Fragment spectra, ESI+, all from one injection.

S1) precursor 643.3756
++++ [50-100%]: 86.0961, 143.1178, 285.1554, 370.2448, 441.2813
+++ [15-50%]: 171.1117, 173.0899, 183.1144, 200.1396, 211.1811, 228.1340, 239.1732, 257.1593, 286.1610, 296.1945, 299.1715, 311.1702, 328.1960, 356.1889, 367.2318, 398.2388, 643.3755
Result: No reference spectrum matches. No formula scored well. Fragments with one fitting formula: 143.1178 C7H15N2O+, 86.0961 C5H12N+. Possible markers: 86.0961 (leucine or isoleucine immonium). Observed at 3.7 min.

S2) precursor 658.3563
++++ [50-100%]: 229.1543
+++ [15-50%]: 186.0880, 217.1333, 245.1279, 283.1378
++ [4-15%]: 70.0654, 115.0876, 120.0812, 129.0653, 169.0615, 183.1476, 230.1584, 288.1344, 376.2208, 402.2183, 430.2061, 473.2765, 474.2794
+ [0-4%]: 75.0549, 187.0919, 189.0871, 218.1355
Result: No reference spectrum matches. No formula scored well. Fragments with one fitting formula: 120.0812 C8H10N+, 70.0654 C4H8N+. Observed at 4.0 min.

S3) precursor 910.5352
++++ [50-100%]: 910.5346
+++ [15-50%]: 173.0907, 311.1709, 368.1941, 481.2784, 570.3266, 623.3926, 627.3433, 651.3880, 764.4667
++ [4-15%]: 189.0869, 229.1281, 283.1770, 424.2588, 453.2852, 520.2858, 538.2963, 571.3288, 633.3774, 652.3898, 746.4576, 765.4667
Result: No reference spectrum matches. No formula scored well. Observed at 4.0 min.

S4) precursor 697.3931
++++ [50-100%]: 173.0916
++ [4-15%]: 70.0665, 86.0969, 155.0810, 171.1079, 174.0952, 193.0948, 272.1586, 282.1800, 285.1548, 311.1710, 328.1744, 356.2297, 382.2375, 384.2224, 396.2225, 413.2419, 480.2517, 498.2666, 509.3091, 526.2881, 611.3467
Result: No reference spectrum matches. No formula scored well. Fragments with one fitting formula: 173.0916 C7H13N2O3+, 86.0969 C5H12N+. Observed at 4.2 min.

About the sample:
Organism or sample type: Acinonyx jubatus
Instrument: maXis
This injection: material: feces; time: Day 9; method: C18 positive ESI maXis; treatment: diet change to new meat diet; health: healthy
Study: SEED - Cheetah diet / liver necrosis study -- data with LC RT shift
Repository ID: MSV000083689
